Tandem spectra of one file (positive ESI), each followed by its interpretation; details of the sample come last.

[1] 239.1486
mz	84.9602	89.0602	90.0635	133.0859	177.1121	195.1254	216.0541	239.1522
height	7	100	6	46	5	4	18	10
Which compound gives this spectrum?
[M+H]+ of C10H22O6; a weak lead is pentaethylene glycol, OCCOCCOCCOCCOCCO or something close to it. Likely class: Organooxygen compounds. (p = 0.58). RT 1.0 min.
Peak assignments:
- 89.0602: C4H9O2+
- 177.1121: C8H17O4+ (C2H6O2 lost)
Ranked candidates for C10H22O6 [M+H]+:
- pentaethylene glycol, OCCOCCOCCOCCOCCO: 46%
- other: 54%

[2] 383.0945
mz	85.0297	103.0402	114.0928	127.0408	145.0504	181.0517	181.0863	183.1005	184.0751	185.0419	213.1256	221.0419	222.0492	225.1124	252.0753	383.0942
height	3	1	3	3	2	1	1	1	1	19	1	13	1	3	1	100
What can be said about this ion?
[M+Na]+ of C15H20O10; probably Benzoic acid + 1O, 2MeO, O-Hex, COc1cc(C(=O)OC2OC(CO)C(O)C(O)C2O)cc(OC)c1O or a near isomer. Likely class: Tannins. (p = 0.80). RT 1.1 min.
Peak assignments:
- 145.0504: C6H9O4+
- 181.0863: C10H13O3+
- 185.0419: C6H10NaO5+
- 221.0419: C9H10NaO5+
- 225.1124: C12H17O4+
- 383.0942: C15H20NaO10+ precursor
Ranked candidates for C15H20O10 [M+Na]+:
- Benzoic acid + 1O, 2MeO, O-Hex, COc1cc(C(=O)OC2OC(CO)C(O)C(O)C2O)cc(OC)c1O: 13%
- Glucosyringic acid, COc1cc(C(=O)O)cc(OC)c1OC1OC(CO)C(O)C(O)C1O: 4%
- other: 83%

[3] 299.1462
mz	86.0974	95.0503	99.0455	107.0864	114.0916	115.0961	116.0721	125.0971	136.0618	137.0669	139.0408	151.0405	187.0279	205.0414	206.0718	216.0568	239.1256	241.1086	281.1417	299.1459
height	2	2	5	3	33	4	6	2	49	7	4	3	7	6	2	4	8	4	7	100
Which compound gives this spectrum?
Best ion formula, uncertain: C11H19N6O4+. (p = 0.76). RT 1.1 min.
Peak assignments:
- 86.0974: C5H12N+
- 114.0916: C6H12NO+
- 136.0618: C5H6N5+
- 239.1256: C9H15N6O2+ (C2H4O2 lost)
- 299.1459: C11H19N6O4+ precursor

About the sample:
Listed for the study as a whole: Homo sapiens, environmental samples
Mass spectrometer: Orbitrap (Q-Exactive)
Study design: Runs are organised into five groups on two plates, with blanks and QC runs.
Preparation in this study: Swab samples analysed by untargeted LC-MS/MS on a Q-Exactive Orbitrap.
Material: swab
